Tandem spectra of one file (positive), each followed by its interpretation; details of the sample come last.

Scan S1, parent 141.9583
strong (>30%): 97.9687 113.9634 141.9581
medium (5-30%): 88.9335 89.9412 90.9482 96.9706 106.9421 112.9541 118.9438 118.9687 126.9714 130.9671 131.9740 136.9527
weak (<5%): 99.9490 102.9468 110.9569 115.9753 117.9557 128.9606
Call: Likely inorganic or metal-containing ion. (p = 0.80). Retention 14.9 min.

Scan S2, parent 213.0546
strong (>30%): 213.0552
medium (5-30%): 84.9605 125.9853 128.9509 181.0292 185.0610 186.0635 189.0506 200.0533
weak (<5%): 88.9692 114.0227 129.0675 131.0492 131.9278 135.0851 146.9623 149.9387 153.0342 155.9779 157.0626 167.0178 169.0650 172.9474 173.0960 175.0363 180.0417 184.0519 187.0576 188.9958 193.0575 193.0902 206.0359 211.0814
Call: Mass differences fit CH4O to 181.0292, CO2 to 169.0650. Fragments: 169.0650 C12H9O+, 131.0492 C9H7O+. Composition C13H9O3+; not identified further. May be an in-source fragment. Retention 14.9 min.

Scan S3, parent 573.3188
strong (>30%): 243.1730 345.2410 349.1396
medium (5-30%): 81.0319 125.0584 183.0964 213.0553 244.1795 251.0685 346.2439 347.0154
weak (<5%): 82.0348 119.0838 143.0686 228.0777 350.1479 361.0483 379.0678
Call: Peaks explained: 349.1396 C20H22NaO4+, 213.0553 C13H9O3+, 81.0319 C3H6NaO+. Tentative composition C34H46NaO6+. (p = 0.57). Retention 14.9 min.

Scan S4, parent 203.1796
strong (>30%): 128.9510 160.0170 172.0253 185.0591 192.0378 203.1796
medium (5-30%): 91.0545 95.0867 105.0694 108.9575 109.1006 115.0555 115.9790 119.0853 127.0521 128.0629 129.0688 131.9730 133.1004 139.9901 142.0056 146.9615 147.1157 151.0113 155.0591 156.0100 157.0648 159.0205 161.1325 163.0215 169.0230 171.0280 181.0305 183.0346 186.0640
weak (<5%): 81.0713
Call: Mass differences fit C4H8 to 147.1157. Composition C15H23+; not identified further. Another ion of the same compound would help confirm this. Some main peaks are unassigned, so the spectrum may be mixed. Retention 15.0 min.

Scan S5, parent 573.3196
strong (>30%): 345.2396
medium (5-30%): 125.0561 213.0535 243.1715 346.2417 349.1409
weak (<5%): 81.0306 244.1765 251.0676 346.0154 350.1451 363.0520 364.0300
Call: Assigned ions: 349.1409 C20H22NaO4+, 345.2396 C20H34NaO3+, 243.1715 C15H24NaO+, 81.0306 C3H6NaO+. Tentative composition C34H46NaO6+. (p = 0.57). Retention 15.0 min.

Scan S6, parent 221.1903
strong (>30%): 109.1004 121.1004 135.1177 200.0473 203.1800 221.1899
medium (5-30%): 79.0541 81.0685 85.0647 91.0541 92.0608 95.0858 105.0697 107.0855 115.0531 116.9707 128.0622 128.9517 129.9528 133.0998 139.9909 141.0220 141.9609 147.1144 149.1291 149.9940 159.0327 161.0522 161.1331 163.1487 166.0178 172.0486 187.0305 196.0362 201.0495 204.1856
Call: Mass differences fit H2O to 203.1800. Main product ions: 203.1800 C15H23+, 135.1177 C10H15+, 121.1004 C9H13+, 109.1004 C8H13+. Composition C15H25O+; not identified further. Retention 15.0 min.

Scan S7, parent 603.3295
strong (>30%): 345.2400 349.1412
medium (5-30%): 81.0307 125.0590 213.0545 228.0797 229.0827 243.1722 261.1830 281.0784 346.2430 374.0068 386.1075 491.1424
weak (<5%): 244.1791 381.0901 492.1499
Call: Assigned ions: 345.2400 C20H34NaO3+, 243.1722 C15H24NaO+. Tentative composition C35H48NaO7+. (p = 0.53). Retention 15.0 min.

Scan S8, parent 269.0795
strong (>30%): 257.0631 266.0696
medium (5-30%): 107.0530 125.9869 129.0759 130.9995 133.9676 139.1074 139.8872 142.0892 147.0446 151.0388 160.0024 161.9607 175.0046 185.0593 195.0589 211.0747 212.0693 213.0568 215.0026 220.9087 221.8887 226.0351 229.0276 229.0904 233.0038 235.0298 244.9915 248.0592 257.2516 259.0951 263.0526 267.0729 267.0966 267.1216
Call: Tentative composition C16H13O4+. A better scan would help confirm this. Some main peaks are unassigned, so the spectrum may be mixed. Retention 15.0 min.

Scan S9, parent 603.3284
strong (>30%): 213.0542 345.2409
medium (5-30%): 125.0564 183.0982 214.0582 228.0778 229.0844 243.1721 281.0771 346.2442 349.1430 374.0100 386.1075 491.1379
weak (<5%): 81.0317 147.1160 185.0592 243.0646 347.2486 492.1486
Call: Tentative composition C35H48NaO7+. (p = 0.53). Retention 15.0 min.

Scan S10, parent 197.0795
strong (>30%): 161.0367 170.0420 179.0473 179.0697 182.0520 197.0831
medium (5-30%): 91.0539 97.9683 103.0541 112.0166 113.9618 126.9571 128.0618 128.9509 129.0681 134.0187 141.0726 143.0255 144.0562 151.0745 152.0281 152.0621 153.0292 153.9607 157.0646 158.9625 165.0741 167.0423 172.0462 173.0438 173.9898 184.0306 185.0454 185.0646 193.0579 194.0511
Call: Mass differences fit H2O to 179.0697, CH2O2 to 151.0745. Tentative composition C10H13O4+. The call may need more than this one scan. Some main peaks are unassigned, so the spectrum may be mixed. Retention 15.0 min.

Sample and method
Sample origin: Citrus sinensis
Mass spectrometer: maXis 4G
Preparation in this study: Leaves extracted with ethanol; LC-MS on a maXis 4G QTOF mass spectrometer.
Material: leaf
Extract: ethanol
Method: maXis 4G LC-MS
Data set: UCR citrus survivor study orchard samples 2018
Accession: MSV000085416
